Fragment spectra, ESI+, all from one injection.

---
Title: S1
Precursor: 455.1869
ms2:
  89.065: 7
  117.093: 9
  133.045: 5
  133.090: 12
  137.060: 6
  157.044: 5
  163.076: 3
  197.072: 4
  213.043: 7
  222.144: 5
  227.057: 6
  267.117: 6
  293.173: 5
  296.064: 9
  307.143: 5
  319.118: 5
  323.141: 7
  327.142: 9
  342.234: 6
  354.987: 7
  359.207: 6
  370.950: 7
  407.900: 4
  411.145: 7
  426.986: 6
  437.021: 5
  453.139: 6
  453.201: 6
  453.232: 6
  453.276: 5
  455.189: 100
Ion formula probably C20H32NaO10+. This ion alone may not settle the call. Elutes at 4.2 min.

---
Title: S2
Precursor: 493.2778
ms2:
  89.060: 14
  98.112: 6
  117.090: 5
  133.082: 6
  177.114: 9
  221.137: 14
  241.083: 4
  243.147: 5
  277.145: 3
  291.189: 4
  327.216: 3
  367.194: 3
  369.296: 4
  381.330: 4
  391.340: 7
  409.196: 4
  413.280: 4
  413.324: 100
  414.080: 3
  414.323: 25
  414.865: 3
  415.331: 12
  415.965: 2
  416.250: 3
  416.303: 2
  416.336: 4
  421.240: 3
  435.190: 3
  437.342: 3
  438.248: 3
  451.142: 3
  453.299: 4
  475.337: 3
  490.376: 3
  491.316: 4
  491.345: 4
[M+Na]+ of C22H46O8S; a weak lead is CCCCCCCCCCCCCCOCCOCCOCCOCCOS(=O)(=O)O or something close to it. A better scan would help confirm this. Elutes at 6.7 min.
Chance of each structure for C22H46O8S [M+Na]+: CCCCCCCCCCCCCCOCCOCCOCCOCCOS(=O)(=O)O 65%; none of these 35%
Annotated peaks: 89.060 C4H9O2+; 117.090 C6H13O2+; 413.324 C22H46NaO5+ loss of SO3

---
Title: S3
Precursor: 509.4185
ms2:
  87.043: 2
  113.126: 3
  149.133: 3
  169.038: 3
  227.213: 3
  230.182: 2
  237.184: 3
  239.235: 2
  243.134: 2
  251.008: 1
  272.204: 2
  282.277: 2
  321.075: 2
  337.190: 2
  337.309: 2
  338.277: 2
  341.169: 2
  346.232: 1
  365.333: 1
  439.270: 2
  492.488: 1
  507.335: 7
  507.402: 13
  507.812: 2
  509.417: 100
Ion formula probably C31H57O5+. Elutes at 9.2 min.

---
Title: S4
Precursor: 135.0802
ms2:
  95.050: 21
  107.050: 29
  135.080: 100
Ion formula probably C9H11O+. A better scan would help confirm this. Elutes at 6.8 min.

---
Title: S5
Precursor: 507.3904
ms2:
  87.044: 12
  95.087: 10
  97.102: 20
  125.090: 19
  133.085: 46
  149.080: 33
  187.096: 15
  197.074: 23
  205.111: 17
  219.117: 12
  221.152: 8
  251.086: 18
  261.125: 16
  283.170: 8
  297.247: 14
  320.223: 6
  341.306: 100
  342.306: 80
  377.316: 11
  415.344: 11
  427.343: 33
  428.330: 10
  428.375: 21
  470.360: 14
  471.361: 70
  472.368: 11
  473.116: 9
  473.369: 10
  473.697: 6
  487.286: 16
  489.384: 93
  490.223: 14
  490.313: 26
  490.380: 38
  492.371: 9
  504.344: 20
Likely formula C27H54O8 ([M+H]+, ion C27H55O8+). Elutes at 7.1 min.

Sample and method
Source: Homo sapiens
MS platform: maXis
Preparation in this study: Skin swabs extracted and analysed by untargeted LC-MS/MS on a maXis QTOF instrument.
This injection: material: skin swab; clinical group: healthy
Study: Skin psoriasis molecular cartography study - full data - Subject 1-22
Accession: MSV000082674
